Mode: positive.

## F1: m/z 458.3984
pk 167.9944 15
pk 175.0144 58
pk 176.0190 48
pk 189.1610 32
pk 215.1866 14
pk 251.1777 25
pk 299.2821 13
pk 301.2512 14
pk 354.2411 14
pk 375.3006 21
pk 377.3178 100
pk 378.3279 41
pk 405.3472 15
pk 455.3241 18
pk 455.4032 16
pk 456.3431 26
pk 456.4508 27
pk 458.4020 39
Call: Best ion formula, uncertain: C30H52NO2+. Much of the strong signal is not assigned to this ion. RT = 583 s

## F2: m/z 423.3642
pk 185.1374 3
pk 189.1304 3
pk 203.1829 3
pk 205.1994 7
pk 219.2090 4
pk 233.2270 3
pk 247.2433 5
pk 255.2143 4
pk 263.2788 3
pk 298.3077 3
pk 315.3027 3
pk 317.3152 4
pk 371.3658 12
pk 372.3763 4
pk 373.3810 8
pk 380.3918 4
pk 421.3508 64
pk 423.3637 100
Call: Best ion formula, uncertain: C30H47O+. This scan alone may not settle the call. RT = 591 s

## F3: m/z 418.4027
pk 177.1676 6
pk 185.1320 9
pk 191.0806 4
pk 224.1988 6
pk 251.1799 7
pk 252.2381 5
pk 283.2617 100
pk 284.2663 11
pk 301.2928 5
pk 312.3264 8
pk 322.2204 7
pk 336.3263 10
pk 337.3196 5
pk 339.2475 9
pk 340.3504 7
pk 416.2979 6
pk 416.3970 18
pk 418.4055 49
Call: Best ion formula, uncertain: C28H52NO+. This scan alone may not settle the call. Much of the strong signal is not assigned to this ion. RT = 594 s

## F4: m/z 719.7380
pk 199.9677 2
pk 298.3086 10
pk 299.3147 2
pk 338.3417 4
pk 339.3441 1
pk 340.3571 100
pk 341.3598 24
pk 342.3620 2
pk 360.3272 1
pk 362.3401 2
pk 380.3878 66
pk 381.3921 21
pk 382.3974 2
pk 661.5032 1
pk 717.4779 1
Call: Best ion formula, uncertain: C47H95N2O2+. Estimated probability 0.62. RT = 596 s.
Ranked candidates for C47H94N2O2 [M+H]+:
  N-[1-(docosanoylamino)propyl]docosanamide, CCCCCCCCCCCCCCCCCCCCCC(=O)NC(CC)NC(=O)CCCCCCCCCCCCCCCCCCCCC: 36%
  not listed: 64%
Peaks:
  338.3417 = C22H44NO+
  340.3571 = C22H46NO+
  380.3878 = C25H50NO+

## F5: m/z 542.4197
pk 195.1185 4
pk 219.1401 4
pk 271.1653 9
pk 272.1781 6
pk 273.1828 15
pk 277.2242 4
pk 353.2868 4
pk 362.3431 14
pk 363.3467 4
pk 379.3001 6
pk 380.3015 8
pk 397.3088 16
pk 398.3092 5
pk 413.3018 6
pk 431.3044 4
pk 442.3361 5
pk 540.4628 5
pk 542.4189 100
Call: Best ion formula, uncertain: C34H56NO4+. RT = 599 s

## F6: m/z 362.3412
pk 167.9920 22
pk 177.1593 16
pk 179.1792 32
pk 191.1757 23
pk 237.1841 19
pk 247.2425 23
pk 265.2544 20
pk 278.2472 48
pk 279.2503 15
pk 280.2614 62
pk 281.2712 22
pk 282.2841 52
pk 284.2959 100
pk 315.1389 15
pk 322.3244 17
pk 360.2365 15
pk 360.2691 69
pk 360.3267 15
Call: Best ion formula, uncertain: C24H44NO+. RT = 604 s

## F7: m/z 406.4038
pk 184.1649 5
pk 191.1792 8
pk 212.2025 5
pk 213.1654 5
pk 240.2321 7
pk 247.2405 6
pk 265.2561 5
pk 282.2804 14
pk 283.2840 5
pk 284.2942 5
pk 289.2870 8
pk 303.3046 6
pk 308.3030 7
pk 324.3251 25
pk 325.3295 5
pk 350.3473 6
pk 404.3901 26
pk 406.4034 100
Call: Best ion formula, uncertain: C27H52NO+. RT = 604 s

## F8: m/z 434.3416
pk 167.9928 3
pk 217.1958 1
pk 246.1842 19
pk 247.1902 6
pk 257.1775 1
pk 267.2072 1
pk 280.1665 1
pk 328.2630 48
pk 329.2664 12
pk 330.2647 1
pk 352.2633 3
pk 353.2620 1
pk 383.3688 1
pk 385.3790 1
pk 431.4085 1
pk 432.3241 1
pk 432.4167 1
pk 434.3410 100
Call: Ranked ion formulas (unconfirmed): C30H44NO+ 0.82. Top candidate: [M+H]+ of C30H43NO. Under C30H44NO+: main product ions: 352.2633 C24H34NO+, 328.2630 C22H34NO+, 246.1842 C16H24NO+. RT = 605 s

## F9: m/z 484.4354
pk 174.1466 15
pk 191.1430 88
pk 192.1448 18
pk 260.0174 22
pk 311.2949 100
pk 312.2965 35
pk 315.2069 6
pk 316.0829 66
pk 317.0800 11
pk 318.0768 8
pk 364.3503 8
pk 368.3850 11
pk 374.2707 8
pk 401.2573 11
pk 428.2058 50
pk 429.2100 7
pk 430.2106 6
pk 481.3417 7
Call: The ion is C29H58NO4+. RT = 611 s

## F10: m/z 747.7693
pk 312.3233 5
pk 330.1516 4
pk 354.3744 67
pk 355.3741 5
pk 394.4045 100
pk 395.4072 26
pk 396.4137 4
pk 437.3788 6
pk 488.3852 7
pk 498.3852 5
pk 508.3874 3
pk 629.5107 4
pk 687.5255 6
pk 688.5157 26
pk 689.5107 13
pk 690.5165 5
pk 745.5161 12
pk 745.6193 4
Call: Ranked ion formulas (unconfirmed): C49H99N2O2+ 0.14. RT = 614 s

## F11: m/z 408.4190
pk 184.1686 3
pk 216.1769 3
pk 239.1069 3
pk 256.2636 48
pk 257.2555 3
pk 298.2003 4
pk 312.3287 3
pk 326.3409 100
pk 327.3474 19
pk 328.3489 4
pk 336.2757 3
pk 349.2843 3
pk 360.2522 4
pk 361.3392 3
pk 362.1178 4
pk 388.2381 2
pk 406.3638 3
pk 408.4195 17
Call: Best ion formula, uncertain: C27H54NO+. Estimated probability 0.83. RT = 626 s.
Peaks:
  256.2636 = C16H34NO+
  326.3409 = C21H44NO+
  408.4195 = C27H54NO+ precursor

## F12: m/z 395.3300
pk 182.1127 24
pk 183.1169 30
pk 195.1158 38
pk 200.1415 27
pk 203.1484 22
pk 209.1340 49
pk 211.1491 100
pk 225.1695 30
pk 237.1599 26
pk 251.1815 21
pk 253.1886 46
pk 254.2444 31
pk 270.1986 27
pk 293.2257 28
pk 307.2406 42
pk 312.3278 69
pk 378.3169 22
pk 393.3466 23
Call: The ion is C28H43O+. This scan alone may not settle the call. RT = 633 s

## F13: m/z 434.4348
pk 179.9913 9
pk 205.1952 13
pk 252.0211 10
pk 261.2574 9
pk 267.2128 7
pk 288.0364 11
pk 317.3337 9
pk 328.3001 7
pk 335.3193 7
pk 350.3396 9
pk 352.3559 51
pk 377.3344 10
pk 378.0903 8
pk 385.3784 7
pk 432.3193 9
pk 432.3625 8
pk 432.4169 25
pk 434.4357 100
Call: Best ion formula, uncertain: C29H56NO+. RT = 636 s

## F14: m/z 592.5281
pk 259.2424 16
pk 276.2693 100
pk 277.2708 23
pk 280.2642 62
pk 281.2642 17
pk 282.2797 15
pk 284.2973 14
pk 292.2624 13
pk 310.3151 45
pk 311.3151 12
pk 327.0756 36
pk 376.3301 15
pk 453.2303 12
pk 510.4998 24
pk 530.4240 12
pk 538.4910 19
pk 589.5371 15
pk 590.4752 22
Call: Best ion formula, uncertain: C37H70NO4+. RT = 639 s

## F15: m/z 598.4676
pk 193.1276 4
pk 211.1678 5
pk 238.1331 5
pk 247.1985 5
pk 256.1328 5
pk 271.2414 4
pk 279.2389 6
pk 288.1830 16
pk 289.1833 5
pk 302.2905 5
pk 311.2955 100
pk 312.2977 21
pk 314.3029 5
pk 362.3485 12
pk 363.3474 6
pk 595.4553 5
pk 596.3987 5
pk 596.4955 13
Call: Best ion formula, uncertain: C34H64NO7+. Estimated probability 0.81. RT = 642 s.
Peaks:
  256.1328 = C16H18NO2+
  271.2414 = C20H31+
  311.2955 = C20H39O2+

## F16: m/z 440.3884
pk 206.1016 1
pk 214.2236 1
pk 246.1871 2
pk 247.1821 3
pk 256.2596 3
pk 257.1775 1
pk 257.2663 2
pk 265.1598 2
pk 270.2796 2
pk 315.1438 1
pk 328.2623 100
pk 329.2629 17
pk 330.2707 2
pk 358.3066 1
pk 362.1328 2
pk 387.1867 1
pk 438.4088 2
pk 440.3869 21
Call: Ranked ion formulas (unconfirmed): C30H50NO+ 0.48. RT = 654 s

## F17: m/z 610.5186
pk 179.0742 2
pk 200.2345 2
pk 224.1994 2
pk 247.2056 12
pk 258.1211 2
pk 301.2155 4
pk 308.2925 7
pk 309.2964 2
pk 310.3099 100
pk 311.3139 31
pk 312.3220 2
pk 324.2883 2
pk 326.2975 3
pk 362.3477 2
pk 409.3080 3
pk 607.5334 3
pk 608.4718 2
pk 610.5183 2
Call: Best ion formula, uncertain: C40H68NO3+. This scan alone may not settle the call. Estimated probability 0.72. RT = 661 s.
Peaks:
  247.2056 = C17H27O+
  310.3099 = C20H40NO+
  610.5183 = C40H68NO3+ precursor

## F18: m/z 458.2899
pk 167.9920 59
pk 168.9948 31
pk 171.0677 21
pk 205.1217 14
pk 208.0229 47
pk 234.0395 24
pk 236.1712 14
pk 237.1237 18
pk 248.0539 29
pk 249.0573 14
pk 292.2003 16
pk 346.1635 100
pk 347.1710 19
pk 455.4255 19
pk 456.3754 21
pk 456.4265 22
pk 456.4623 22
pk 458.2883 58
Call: Best ion formula, uncertain: C27H40NO5+. Estimated probability 0.57. RT = 662 s.
Peaks:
  171.0677 = C11H9NO+•
  205.1217 = C13H17O2+
  208.0229 = C9H6NO5+
  234.0395 = C11H8NO5+
  346.1635 = C19H24NO5+
  347.1710 = C19H25NO5+•
  458.2883 = C27H40NO5+ precursor

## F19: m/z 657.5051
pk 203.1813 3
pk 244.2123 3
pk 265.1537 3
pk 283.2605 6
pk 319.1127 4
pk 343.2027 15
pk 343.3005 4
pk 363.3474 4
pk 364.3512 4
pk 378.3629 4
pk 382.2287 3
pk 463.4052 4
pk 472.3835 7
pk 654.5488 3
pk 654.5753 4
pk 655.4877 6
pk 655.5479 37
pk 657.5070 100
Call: Best ion formula, uncertain: C39H70NaO6+. Another ion of the same compound would help confirm this. RT = 675 s

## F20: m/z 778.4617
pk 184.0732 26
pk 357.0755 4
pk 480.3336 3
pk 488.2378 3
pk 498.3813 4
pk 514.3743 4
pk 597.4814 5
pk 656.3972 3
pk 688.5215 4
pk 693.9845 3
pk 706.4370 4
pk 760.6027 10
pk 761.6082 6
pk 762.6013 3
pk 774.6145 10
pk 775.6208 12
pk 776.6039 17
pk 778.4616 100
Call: Best ion formula, uncertain: C40H70NNaO10P+. RT = 676 s

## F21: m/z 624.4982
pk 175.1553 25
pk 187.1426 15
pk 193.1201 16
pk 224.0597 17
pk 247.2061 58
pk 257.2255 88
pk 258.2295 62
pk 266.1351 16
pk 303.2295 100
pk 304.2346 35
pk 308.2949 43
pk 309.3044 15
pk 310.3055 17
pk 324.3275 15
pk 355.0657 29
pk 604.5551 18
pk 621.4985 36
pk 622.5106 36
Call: Best ion formula, uncertain: C40H66NO4+. This scan alone may not settle the call. RT = 677 s

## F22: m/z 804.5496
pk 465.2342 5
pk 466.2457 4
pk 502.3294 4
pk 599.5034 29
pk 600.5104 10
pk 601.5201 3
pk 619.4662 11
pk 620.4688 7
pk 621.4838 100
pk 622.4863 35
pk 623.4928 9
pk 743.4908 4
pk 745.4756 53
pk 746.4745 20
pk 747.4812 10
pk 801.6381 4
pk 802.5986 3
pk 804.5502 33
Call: A weak lead: PC 36:4, C44H80NO8P, [M+Na]+. Estimated probability 0.54. RT = 687 s.
Peaks:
  599.5034 = C39H67O4+
  745.4756 = C41H71NaO8P+
  746.4745 = C40H70NNaO8P+
  804.5502 = C44H80NNaO8P+ precursor

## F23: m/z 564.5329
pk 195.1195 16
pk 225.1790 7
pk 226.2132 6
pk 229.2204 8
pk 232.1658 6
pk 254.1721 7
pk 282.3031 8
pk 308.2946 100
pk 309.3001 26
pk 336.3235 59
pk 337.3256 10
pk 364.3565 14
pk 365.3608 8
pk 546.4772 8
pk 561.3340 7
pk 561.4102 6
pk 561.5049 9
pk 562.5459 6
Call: Best ion formula, uncertain: C36H70NO3+. Estimated probability 0.56. RT = 689 s.
Peaks:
  308.2946 = C20H38NO+
  364.3565 = C24H46NO+

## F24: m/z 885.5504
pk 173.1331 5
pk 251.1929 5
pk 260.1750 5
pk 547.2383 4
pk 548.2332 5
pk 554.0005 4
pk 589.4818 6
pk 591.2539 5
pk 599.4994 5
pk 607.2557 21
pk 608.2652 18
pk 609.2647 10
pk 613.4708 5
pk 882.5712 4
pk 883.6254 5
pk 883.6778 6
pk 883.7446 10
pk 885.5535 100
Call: Ion C55H73N4O6+, likely [M+H]+ of C55H72N4O6; structure open. RT = 689 s

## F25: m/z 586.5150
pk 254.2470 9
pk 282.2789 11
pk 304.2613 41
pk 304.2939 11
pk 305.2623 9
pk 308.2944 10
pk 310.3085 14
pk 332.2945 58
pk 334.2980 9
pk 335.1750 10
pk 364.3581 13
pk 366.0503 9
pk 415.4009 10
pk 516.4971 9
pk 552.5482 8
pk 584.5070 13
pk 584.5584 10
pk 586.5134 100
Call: Best ion formula, uncertain: C36H69NNaO3+. Another ion of the same compound would help confirm this. RT = 711 s

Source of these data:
Sample origin: Trachymyrmex septentrionalis fungus garden
Instrument: maXis
Study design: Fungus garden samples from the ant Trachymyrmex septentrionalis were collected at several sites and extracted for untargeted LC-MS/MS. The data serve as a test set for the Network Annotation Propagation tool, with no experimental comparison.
Material: fungus garden
Extract: dichloromethane/methanol
Method: C18 reversed phase, ESI, maXis Q-TOF
Dataset: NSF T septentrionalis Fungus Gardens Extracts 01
